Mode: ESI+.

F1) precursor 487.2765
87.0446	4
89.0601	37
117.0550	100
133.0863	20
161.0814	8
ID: Small ions: 161.0814 C7H13O4+, 133.0863 C6H13O3+, 117.0550 C5H9O3+, 89.0601 C4H9O2+. Observed at 286 s.

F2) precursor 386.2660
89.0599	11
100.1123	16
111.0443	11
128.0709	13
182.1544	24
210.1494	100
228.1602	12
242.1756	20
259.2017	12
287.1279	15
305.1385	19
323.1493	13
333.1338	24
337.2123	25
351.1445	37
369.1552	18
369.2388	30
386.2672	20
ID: Small ions: 128.0709 C6H10NO2+, 111.0443 C6H7O2+, 100.1123 C6H14N+, 89.0599 C4H9O2+. Observed at 287 s.

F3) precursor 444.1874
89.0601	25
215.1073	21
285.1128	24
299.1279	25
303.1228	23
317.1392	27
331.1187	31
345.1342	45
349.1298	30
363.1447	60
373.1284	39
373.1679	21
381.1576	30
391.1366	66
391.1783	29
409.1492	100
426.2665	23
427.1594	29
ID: Small ions: 89.0601 C4H9O2+. Observed at 287 s.

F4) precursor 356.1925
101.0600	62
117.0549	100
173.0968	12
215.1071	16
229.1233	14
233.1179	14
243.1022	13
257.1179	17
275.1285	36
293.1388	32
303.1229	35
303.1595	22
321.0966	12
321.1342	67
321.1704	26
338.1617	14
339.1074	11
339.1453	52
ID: Small ions: 117.0549 C5H9O3+, 101.0600 C5H9O2+. Observed at 288 s.

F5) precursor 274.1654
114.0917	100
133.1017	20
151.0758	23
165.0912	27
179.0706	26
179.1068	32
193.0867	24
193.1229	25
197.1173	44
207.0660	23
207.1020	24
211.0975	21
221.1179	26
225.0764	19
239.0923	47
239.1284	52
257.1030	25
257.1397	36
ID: Small ions: 114.0917 C6H12NO+. Observed at 288 s.

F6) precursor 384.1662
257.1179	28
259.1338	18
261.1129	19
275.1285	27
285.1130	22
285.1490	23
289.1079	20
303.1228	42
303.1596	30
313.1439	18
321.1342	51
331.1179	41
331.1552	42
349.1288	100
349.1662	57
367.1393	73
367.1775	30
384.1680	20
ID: Unknown. Observed at 289 s.

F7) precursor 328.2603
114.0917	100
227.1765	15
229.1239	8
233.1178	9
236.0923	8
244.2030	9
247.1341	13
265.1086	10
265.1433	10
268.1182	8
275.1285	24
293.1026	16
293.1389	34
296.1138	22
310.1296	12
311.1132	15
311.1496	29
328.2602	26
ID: Small ions: 114.0917 C6H12NO+. Observed at 289 s.

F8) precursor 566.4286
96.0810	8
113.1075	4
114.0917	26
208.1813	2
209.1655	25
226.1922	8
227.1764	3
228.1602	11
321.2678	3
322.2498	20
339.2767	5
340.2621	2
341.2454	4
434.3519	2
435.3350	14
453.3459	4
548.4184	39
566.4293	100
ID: Small ions: 114.0917 C6H12NO+, 113.1075 C6H13N2+, 96.0810 C6H10N+. Observed at 291 s.

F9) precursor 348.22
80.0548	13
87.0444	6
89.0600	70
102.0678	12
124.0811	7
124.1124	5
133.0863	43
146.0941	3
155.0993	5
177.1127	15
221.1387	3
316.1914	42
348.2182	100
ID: Small ions: 133.0863 C6H13O3+, 124.1124 C8H14N+, 89.0600 C4H9O2+, 87.0444 C4H7O2+. Observed at 292 s.

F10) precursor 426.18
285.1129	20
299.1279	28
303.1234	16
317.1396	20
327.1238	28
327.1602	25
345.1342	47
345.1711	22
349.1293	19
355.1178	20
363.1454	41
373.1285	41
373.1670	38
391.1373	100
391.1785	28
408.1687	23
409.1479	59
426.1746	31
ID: Not annotated. Observed at 292 s.

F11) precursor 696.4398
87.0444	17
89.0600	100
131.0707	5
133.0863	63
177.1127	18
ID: Small ions: 133.0863 C6H13O3+, 131.0707 C6H11O3+, 89.0600 C4H9O2+, 87.0444 C4H7O2+. Observed at 292 s.

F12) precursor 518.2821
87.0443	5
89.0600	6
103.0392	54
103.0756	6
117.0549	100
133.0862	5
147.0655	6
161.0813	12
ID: Small ions: 161.0813 C7H13O4+, 147.0655 C6H11O4+, 133.0862 C6H13O3+, 117.0549 C5H9O3+, 103.0756 C5H11O2+, 103.0392 C4H7O3+, 89.0600 C4H9O2+, 87.0443 C4H7O2+. Observed at 293 s.

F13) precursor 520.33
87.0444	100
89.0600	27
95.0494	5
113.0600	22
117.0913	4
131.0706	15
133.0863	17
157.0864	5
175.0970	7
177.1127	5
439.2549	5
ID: Small ions: 157.0864 C8H13O3+, 133.0863 C6H13O3+, 131.0706 C6H11O3+, 113.0600 C6H9O2+, 89.0600 C4H9O2+, 87.0444 C4H7O2+. Observed at 294 s.

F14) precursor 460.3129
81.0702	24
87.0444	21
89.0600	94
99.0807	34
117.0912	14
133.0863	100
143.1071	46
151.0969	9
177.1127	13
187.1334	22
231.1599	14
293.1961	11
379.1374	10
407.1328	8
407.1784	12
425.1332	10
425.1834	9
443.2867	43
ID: Small ions: 151.0969 C6H15O4+, 143.1071 C8H15O2+, 133.0863 C6H13O3+, 117.0912 C6H13O2+, 99.0807 C6H11O+, 89.0600 C4H9O2+, 87.0444 C4H7O2+, 81.0702 C6H9+. Observed at 297 s.

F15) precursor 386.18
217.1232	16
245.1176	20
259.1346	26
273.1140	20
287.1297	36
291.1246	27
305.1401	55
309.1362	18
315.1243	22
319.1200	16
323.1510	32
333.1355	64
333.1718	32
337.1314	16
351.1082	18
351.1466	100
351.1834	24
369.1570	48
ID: Not annotated. Observed at 297 s.

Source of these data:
Source given for the study: environmental samples
Instrument: Q Exactive
Setting: coral reef, Moorea
Material: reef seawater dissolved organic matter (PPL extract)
Extract: solid-phase extraction (PPL)
Dataset: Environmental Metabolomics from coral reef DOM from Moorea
